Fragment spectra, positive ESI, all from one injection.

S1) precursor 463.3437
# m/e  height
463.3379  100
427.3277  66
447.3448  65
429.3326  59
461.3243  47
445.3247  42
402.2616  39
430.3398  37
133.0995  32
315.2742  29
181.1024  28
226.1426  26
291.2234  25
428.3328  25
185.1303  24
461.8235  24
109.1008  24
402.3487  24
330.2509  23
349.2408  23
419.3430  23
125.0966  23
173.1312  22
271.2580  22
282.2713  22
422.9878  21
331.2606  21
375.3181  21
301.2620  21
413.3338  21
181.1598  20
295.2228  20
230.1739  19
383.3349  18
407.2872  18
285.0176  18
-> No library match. No formula scored well. Low-mass fragments fit 125.0966 C8H13O+, 109.1008 C8H13+. Elutes at 8.6 min.

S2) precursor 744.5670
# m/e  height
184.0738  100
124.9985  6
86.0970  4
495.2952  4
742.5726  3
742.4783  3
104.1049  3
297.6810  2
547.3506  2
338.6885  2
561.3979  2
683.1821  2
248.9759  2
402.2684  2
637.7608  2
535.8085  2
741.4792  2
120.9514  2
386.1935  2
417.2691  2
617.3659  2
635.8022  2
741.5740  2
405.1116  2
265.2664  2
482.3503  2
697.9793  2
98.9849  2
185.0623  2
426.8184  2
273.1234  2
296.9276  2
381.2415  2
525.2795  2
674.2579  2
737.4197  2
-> A weak lead: SM 35:4;O3, C40H75N2O7P, [M+NH4]+. (p = 0.58). Elutes at 8.5 min.
Annotated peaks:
- 86.0970 C5H12N+
- 124.9985 C4HN2O3+
- 184.0738 C5H15NO4P+

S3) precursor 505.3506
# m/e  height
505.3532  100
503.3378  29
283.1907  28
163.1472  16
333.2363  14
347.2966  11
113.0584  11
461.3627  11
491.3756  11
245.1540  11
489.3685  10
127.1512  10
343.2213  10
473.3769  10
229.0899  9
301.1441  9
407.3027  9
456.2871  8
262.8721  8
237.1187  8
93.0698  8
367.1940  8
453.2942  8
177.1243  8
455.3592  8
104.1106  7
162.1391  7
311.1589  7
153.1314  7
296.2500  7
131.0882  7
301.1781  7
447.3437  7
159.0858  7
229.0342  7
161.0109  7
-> Ion formula probably C28H50NaO6+. This scan alone may not settle the call. Elutes at 8.7 min.

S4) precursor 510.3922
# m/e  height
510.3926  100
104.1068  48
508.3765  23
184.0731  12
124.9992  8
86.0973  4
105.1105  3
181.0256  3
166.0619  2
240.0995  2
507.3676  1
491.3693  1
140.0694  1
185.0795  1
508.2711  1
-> Likely formula C26H56NO6P ([M+H]+, ion C26H57NO6P+). Class: Glycerophospholipids. (p = 0.98). Elutes at 8.5 min.
Annotated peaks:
- 86.0973 C5H12N+
- 104.1068 C5H14NO+
- 124.9992 C2H6O4P+
- 166.0619 C5H13NO3P+
- 181.0256 C5H10O5P+
- 184.0731 C5H15NO4P+
- 510.3926 C26H57NO6P+ precursor

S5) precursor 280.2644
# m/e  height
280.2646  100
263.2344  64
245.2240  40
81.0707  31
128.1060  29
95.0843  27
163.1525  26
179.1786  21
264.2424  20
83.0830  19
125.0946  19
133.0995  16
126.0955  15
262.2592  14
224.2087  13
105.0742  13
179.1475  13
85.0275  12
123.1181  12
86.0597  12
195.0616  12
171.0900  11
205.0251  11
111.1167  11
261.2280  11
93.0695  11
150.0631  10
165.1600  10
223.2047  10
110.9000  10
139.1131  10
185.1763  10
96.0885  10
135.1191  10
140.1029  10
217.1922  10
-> Ion formula probably C18H34NO+. Elutes at 8.7 min.

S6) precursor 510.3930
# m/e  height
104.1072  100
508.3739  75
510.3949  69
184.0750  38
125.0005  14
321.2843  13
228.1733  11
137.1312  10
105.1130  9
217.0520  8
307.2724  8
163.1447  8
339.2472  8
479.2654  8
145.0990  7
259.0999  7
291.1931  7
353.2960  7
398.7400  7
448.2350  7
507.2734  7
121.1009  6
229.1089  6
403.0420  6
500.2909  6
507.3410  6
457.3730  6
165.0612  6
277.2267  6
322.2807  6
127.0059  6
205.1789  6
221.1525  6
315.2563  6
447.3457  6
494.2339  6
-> Likely formula C26H56NO6P ([M+H]+, ion C26H57NO6P+). Elutes at 8.5 min.

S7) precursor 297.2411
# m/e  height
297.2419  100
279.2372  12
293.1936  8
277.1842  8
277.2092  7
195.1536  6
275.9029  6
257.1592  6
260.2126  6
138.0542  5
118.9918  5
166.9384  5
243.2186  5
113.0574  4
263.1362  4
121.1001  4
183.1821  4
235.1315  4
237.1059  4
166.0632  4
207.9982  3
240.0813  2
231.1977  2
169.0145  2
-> Ion formula probably C18H33O3+. This scan alone may not settle the call. Elutes at 8.5 min.

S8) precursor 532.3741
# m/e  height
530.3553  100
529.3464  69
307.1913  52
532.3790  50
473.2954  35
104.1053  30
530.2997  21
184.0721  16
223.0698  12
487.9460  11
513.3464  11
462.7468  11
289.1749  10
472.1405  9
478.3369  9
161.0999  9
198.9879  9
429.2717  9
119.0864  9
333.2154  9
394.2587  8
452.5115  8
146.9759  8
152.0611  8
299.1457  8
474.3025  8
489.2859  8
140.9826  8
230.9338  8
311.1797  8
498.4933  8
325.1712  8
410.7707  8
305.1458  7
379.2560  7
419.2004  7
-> Ion formula C26H56NNaO6P+; adduct and structure open. This scan alone may not settle the call. Elutes at 8.5 min.

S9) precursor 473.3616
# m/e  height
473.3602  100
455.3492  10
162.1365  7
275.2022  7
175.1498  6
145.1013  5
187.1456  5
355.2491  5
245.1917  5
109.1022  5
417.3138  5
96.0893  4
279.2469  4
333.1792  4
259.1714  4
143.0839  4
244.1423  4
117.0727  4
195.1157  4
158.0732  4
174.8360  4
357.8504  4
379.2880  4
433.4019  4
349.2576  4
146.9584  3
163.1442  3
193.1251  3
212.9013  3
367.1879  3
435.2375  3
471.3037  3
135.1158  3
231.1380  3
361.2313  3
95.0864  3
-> Ion formula C30H49O4+; adduct and structure open. This scan alone may not settle the call. Elutes at 8.5 min.

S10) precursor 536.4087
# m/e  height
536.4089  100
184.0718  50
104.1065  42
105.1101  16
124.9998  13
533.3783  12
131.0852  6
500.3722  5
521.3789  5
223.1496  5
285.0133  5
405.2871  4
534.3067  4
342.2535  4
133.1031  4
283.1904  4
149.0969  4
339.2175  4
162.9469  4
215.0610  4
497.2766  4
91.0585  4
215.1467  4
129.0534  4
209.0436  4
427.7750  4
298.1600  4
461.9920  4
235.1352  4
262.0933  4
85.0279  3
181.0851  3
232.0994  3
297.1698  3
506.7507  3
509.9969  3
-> Ion formula probably C28H59NO6P+. Elutes at 8.6 min.

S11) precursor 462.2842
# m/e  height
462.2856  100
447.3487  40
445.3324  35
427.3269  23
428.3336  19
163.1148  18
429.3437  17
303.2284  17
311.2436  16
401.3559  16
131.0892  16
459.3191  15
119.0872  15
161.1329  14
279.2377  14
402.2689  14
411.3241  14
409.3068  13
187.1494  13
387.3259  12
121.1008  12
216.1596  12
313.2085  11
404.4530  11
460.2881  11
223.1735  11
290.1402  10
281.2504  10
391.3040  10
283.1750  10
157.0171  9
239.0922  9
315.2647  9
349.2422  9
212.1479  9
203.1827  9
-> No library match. No formula scored well. Low-mass fragments fit 161.1329 C12H17+, 121.1008 C9H13+. Elutes at 8.7 min.

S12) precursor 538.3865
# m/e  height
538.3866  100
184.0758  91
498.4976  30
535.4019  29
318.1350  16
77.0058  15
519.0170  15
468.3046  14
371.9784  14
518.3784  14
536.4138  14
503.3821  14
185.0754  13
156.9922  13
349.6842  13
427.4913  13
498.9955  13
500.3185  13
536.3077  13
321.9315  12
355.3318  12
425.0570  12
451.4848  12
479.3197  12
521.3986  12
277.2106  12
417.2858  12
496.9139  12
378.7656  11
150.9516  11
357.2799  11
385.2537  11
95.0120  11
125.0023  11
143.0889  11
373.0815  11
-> Ion formula probably C27H57NO7P+. Much of the strong signal is not assigned to this ion. Elutes at 8.6 min.

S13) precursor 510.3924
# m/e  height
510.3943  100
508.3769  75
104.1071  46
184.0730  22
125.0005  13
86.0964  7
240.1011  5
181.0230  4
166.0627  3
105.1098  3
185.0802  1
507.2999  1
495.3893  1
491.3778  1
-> Ion formula C26H57NO6P+; adduct and structure open. (p = 1.00). Elutes at 8.5 min.
Annotated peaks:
- 86.0964 C5H12N+
- 104.1071 C5H14NO+
- 125.0005 C2H6O4P+
- 184.0730 C5H15NO4P+
- 510.3943 C26H57NO6P+ precursor

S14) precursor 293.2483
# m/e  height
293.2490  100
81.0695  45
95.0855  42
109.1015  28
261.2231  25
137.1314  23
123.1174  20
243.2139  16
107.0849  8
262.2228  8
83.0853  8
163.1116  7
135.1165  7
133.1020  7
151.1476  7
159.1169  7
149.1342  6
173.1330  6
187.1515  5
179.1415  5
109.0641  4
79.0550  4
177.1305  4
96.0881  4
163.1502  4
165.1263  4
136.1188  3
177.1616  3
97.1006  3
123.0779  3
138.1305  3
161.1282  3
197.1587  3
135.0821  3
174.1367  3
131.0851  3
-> A weak lead: FA 18:3 methyl ester, C19H32O2, [M+H]+. (p = 0.52). Elutes at 8.7 min.
Annotated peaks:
- 79.0550 C6H7+
- 81.0695 C6H9+
- 83.0853 C6H11+
- 95.0855 C7H11+
- 97.1006 C7H13+
- 107.0849 C8H11+
- 109.0641 C7H9O+
- 109.1015 C8H13+
- 123.1174 C9H15+
- 131.0851 C10H11+
- 133.1020 C10H13+
- 135.1165 C10H15+
- 151.1476 C11H19+
- 159.1169 C12H15+
- 163.1116 C11H15O+
- 293.2490 C19H33O2+ precursor

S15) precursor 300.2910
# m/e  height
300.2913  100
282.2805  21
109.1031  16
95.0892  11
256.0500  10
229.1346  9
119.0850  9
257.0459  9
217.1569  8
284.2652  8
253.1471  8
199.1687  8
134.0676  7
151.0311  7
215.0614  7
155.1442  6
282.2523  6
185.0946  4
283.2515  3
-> Ion formula probably C18H38NO2+. This scan alone may not settle the call. Elutes at 8.7 min.

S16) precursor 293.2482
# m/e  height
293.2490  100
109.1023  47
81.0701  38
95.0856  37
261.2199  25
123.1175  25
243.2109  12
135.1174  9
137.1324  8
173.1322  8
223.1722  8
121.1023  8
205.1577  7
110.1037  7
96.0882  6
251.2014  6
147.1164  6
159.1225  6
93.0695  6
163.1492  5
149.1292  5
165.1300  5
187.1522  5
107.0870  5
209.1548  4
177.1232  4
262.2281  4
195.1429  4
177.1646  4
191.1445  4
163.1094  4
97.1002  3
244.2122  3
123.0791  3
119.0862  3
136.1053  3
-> Ion formula C19H33O2+; adduct and structure open. This scan alone may not settle the call. (p = 0.97). Elutes at 8.7 min.
Annotated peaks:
- 81.0701 C6H9+
- 93.0695 C7H9+
- 95.0856 C7H11+
- 119.0862 C9H11+
- 123.1175 C9H15+
- 135.1174 C10H15+
- 137.1324 C10H17+
- 147.1164 C11H15+
- 163.1492 C12H19+
- 177.1646 C13H21+
- 243.2109 C18H27+ loss of CH6O2
- 251.2014 C16H27O2+ loss of C3H6
- 293.2490 C19H33O2+ precursor

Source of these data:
Sample origin: Homo sapiens
MS platform: maXis 4G
Preparation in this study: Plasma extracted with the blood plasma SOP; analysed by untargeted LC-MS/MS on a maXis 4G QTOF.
Material: blood plasma
Clinical group: liver cirrhosis
Title: Nobel twin study blood plasma
